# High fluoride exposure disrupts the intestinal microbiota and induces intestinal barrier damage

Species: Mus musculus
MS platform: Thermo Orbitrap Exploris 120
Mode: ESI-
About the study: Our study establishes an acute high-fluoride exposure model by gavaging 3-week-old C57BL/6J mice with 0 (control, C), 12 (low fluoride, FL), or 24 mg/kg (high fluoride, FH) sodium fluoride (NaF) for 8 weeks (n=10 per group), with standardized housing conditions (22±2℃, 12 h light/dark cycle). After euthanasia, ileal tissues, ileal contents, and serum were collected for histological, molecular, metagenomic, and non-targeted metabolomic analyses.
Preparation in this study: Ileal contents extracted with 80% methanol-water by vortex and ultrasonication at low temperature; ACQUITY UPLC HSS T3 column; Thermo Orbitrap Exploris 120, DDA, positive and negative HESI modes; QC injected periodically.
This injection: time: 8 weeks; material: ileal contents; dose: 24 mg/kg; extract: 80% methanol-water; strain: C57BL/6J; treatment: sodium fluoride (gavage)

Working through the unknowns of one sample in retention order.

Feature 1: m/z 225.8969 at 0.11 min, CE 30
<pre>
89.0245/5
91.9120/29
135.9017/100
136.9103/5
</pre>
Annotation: Likely inorganic or metal-containing ion.

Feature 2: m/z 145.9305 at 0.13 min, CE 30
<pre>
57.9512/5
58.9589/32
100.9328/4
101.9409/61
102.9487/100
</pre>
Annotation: Likely inorganic or metal-containing ion.

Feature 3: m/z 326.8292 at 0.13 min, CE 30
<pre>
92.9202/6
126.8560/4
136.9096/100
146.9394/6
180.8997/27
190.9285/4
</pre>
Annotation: Likely inorganic or metal-containing ion.

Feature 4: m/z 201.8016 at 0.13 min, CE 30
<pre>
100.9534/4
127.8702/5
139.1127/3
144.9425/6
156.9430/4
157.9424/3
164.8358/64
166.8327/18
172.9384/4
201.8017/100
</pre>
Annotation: Likely inorganic or metal-containing ion.

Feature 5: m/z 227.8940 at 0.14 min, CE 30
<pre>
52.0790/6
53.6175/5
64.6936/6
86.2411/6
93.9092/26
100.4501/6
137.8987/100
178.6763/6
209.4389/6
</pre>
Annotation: Likely inorganic or metal-containing ion. A better scan would help confirm this.

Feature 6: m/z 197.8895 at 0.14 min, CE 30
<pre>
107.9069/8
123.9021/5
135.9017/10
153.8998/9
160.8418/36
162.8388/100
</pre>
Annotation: Likely inorganic or metal-containing ion. The spectrum may be mixed.

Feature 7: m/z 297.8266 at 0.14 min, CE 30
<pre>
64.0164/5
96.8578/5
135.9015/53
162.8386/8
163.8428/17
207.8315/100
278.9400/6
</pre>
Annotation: Likely inorganic or metal-containing ion.

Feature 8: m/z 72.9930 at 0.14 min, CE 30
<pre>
44.9982/16 CHO2- loss of CO
63.0205/3
72.9930/100 C2HO3- precursor
</pre>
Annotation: Ion formula C2HO3-; adduct and structure open.
Candidates for C2H2O3 [M-H]-, with the chance of each: glyoxylate, O=CC(=O)O: 11%; other: 89%

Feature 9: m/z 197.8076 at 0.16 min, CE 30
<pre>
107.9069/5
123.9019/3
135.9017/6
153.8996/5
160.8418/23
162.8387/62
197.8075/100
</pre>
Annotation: Likely inorganic or metal-containing ion. A better scan would help confirm this.

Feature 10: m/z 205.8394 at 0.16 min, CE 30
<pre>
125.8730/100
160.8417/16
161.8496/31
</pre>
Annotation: Likely inorganic or metal-containing ion.

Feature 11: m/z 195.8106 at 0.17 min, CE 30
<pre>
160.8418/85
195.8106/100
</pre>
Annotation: Likely inorganic or metal-containing ion.

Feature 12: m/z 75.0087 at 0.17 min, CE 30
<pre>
47.0137/2 CH3O2- loss of CO
72.9930/1
75.0086/100 C2H3O3- precursor
</pre>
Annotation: Ion formula C2H3O3-; adduct and structure open. May be an in-source fragment.

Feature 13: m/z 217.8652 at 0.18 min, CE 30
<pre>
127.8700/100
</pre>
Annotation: Likely inorganic or metal-containing ion. A better scan would help confirm this.

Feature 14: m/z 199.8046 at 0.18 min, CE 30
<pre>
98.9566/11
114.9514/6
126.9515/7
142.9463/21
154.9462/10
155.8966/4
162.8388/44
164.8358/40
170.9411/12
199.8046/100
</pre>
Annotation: Likely inorganic or metal-containing ion.

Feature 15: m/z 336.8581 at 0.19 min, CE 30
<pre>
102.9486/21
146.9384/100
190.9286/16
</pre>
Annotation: Likely inorganic or metal-containing ion.

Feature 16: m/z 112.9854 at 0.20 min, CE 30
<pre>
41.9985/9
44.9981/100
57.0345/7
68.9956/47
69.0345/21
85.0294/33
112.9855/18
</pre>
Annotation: C2F3O2-; most likely C2HF3O2 as [M-H]-. No structure assigned. Much of the strong signal is not assigned to this ion.

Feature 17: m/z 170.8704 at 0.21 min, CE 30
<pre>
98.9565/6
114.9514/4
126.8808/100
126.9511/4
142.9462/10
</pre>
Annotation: Likely inorganic or metal-containing ion.

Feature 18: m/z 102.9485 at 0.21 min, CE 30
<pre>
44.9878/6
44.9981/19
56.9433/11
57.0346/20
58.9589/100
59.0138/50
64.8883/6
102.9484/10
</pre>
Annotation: Precursor loses CO2 to 58.9589, CH2O2 to 56.9433.

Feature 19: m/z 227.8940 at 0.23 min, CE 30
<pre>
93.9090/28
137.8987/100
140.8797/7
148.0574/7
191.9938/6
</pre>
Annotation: Likely inorganic or metal-containing ion.

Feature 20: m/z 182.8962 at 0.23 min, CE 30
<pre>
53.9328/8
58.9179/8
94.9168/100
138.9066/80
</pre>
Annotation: Likely inorganic or metal-containing ion.

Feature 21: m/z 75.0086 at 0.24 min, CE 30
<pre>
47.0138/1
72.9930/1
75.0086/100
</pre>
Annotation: Ion formula C2H3O3-; adduct and structure open. May be an in-source fragment.

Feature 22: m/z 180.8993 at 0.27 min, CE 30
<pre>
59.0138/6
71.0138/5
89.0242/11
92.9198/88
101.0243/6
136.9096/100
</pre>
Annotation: Likely inorganic or metal-containing ion.

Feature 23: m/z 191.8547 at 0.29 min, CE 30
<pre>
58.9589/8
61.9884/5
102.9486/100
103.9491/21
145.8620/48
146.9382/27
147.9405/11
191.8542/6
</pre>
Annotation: Likely inorganic or metal-containing ion.

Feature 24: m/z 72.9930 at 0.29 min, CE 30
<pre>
44.9981/15 CHO2- loss of CO
52.7404/4
53.4831/4
72.9930/100 C2HO3- precursor
</pre>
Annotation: [M-H]- of C2H2O3; best candidate, uncertain: glyoxylate, O=CC(=O)O. A better scan would help confirm this.
Candidates for C2H2O3 [M-H]-, with the chance of each: glyoxylate, O=CC(=O)O: 51%; 2,4-dioxabicyclo[1.1.0]butan-1-ol, OC12OC1O2: 7%; 3-hydroxyoxiran-2-one, O=C1OC1O: 5%; dioxet-3-ol, Oc1coo1: 4%; other: 33%

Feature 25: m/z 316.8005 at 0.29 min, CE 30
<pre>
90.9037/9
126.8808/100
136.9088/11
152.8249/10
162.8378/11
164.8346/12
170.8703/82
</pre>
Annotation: Likely inorganic or metal-containing ion.

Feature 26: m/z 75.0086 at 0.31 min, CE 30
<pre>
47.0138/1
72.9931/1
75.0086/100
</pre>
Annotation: Ion formula C2H3O3-; adduct and structure open. May be an in-source fragment.

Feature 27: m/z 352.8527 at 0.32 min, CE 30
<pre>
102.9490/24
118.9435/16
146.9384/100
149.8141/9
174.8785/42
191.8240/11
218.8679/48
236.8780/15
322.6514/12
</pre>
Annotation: Likely inorganic or metal-containing ion.

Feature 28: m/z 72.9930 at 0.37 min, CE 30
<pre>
41.0696/3
42.1352/3
42.6452/4
43.3667/3
44.9981/18 CHO2- loss of CO
49.0498/3
72.9930/100 C2HO3- precursor
</pre>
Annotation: [M-H]- of C2H2O3; best candidate, uncertain: glyoxylate, O=CC(=O)O.
Candidates for C2H2O3 [M-H]-, with the chance of each: glyoxylate, O=CC(=O)O: 56%; 2,4-dioxabicyclo[1.1.0]butan-1-ol, OC12OC1O2: 9%; 3-hydroxyoxiran-2-one, O=C1OC1O: 7%; dioxet-3-ol, Oc1coo1: 5%; other: 23%

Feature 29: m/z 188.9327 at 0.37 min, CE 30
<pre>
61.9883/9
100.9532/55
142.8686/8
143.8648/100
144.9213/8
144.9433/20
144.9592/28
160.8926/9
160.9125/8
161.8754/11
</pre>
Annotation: Likely inorganic or metal-containing ion. The spectrum may be mixed.

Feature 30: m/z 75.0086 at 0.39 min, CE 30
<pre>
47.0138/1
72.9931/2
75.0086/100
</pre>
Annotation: Ion formula C2H3O3-; adduct and structure open. May be an in-source fragment.

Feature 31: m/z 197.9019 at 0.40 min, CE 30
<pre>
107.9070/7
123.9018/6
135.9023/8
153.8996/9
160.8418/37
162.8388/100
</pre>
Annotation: Likely inorganic or metal-containing ion. The spectrum may be mixed.

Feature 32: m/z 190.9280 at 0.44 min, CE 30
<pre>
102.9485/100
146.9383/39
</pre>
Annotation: Likely inorganic or metal-containing ion.

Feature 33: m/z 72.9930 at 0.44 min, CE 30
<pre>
44.7200/2
44.9981/20 CHO2- loss of CO
72.9930/100 C2HO3- precursor
</pre>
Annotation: Ion formula C2HO3-; adduct and structure open. A better scan would help confirm this.
Candidates for C2H2O3 [M-H]-, with the chance of each: glyoxylate, O=CC(=O)O: 14%; other: 86%

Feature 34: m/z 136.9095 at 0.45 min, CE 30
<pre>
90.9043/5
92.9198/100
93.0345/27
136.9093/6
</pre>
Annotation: Precursor loses CO2 to 92.9198.
